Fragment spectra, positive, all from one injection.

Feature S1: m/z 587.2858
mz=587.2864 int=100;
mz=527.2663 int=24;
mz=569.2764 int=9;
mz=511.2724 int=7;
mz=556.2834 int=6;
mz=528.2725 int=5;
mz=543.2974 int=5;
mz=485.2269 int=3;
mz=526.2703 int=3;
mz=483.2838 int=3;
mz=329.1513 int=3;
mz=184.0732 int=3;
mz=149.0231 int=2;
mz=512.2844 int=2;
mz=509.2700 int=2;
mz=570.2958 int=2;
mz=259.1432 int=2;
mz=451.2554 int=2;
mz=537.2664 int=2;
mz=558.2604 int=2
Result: C33H39N4O6+; most likely C33H38N4O6 as [M+H]+. No structure assigned. It comes off at 978 s.

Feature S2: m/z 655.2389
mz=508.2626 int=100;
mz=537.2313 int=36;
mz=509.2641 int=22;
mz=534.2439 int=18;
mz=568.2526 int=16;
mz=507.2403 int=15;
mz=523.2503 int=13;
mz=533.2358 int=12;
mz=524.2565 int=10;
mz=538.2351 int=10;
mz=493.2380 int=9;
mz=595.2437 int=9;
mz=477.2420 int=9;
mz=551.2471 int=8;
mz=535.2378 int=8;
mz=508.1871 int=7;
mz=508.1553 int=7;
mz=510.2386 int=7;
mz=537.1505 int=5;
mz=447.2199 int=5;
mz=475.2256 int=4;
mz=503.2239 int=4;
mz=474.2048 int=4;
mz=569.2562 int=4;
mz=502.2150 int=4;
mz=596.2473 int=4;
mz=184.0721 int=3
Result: Tentative composition C35H35N4O9+. Another ion of the same compound would help confirm this. It comes off at 984 s.

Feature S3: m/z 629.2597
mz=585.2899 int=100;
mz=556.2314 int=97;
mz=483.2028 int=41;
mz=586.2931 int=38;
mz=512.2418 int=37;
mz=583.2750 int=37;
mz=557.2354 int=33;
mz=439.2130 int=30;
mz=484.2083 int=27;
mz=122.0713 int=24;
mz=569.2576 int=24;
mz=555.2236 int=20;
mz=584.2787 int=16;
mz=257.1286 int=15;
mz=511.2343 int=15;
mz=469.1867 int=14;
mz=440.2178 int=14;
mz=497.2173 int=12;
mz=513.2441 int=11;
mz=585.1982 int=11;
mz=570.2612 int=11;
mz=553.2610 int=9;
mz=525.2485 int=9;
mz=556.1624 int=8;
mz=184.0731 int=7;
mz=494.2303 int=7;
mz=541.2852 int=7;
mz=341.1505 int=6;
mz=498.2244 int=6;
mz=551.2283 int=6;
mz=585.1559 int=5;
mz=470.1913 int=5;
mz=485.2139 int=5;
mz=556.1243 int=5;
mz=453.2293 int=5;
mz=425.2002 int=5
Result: C34H37N4O8+; most likely C34H36N4O8 as [M+H]+. No structure assigned. A better scan would help confirm this. Estimated probability 0.91. It comes off at 976 s.
Peaks:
122.0713 C6H8N3+
257.1286 C15H17N2O2+
425.2002 C31H25N2+
439.2130 C27H27N4O2+
483.2028 C28H27N4O4+
484.2083 C25H30N3O7+
497.2173 C29H29N4O4+
511.2343 C30H31N4O4+
512.2418 C32H34NO5+
551.2283 C32H31N4O5+ loss of C2H6O3
555.2236 C31H31N4O6+ loss of C3H6O2
556.2314 C33H34NO7+ loss of CH3N3O
585.1982 C31H29N4O8+ loss of C3H8

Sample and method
Source given for the study: environmental samples
Mass spectrometer: Q Exactive
Preparation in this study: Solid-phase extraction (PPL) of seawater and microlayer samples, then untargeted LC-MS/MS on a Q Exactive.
Sample: material: total organic matter; extract: solid-phase extraction (PPL); setting: seaspray mesocosm
Study: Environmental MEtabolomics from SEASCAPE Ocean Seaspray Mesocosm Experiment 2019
